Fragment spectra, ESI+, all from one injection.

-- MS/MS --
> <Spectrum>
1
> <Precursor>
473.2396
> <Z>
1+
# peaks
70.0659  10000 C4H8N+
73.0292  609 C3H5O2+
80.0551  490
86.0971  4404 C5H12N+
89.0604  2004
110.0605  466 C6H8NO+
114.0554  606 C5H8NO2+
116.0710  759 C5H10NO2+
133.0862  716
138.0552  898 C7H8NO2+
183.1133  2759 C9H15N2O2+
205.1188  1176 C8H17N2O4+
211.1081  6353 C10H15N2O3+
212.0922  1726 C10H14NO4+
217.1341  785 C13H17N2O+
223.1446  659 C12H19N2O2+
251.1395  1035 C13H19N2O3+
313.1554  1835 C18H21N2O3+
Ion C24H33N4O6+, likely [M+H]+ of C24H32N4O6; structure open. tR 10.5 min.

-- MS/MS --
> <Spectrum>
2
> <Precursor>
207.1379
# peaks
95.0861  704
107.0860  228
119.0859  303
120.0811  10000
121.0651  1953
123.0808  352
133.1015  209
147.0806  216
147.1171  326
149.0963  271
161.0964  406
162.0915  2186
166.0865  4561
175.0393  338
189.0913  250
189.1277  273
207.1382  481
By mass alone: 95.0861 C7H11+. tR 10.5 min.

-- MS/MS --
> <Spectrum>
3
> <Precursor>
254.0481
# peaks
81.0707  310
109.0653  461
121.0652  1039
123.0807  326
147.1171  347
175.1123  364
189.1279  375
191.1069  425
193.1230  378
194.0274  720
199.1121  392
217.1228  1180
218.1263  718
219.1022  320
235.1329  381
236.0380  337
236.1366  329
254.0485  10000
Neutral losses: H2O to 236.0380, C2H4O2 to 194.0274. By mass alone: 121.0652 C8H9O+, 109.0653 C7H9O+, 81.0707 C6H9+. tR 10.6 min.

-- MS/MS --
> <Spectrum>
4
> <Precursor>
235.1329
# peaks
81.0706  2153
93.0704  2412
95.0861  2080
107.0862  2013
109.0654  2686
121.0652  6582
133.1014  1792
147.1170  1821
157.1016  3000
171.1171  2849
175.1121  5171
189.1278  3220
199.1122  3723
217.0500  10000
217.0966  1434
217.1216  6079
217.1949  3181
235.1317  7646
Neutral losses: 2 H2O to 199.1122, CH2O2 to 189.1278, C2H4O2 to 175.1121, CH2O2 + H2O to 171.1171. By mass alone: 171.1171 C13H15+, 157.1016 C12H13+, 147.1170 C11H15+, 133.1014 C10H13+, 121.0652 C8H9O+, 109.0654 C7H9O+, 107.0862 C8H11+, 95.0861 C7H11+, 93.0704 C7H9+, 81.0706 C6H9+. tR 10.6 min.

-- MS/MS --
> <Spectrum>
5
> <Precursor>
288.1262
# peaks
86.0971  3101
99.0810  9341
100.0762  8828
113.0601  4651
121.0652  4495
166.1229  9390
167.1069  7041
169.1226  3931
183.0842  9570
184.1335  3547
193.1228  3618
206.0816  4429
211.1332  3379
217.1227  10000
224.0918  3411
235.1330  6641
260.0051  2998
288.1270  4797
By mass alone: 121.0652 C8H9O+, 113.0601 C6H9O2+, 100.0762 C5H10NO+, 99.0810 C6H11O+, 86.0971 C5H12N+. tR 10.7 min.

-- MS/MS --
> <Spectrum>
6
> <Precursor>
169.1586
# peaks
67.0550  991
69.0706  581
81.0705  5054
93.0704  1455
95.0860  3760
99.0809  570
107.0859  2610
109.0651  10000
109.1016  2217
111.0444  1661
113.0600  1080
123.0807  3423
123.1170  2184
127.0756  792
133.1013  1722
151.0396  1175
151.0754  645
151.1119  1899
Ion C11H21O+, likely [M+H]+ of C11H20O; structure open. Some main peaks are unassigned, so the spectrum may be mixed. tR 10.9 min.

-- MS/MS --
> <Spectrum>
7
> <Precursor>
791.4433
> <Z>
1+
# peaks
85.0301  748
91.0396  857 C3H7O3+
95.0861  799 C7H11+
141.0912  1733 C8H13O2+
145.0498  614 C6H9O4+
159.1169  519 C12H15+
209.1341  731 C16H17+
209.1552  515 C13H21O2+
211.1485  2185 C16H19+
221.1540  894 C14H21O2+
253.1953  2004 C19H25+
255.2111  820 C19H27+
269.1902  547 C19H25O+
271.2061  1676 C19H27O+
313.2167  802 C21H29O2+
377.2842  1633 C27H37O+
395.2949  10000 C27H39O2+
413.3055  4519 C27H41O3+
Best ion formula, uncertain: C39H67O16+. tR 11.0 min.

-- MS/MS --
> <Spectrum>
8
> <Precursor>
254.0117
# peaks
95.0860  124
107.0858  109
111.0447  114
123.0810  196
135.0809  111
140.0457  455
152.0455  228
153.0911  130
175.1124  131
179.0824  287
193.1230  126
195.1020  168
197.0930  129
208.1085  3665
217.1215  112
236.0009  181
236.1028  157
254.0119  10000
Unknown. tR 11.0 min.

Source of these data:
Organism: Mus musculus
Acquired on: Q-Exactive
Preparation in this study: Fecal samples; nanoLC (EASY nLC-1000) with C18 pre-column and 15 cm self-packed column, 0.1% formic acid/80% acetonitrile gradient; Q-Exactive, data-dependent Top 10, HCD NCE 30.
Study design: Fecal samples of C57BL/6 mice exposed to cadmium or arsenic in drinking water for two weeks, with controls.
Medium: drinking water
Time: 2 weeks exposure
Material: feces
Strain: C57BL/6
Method: nanoLC Q-Exactive positive DDA
Project: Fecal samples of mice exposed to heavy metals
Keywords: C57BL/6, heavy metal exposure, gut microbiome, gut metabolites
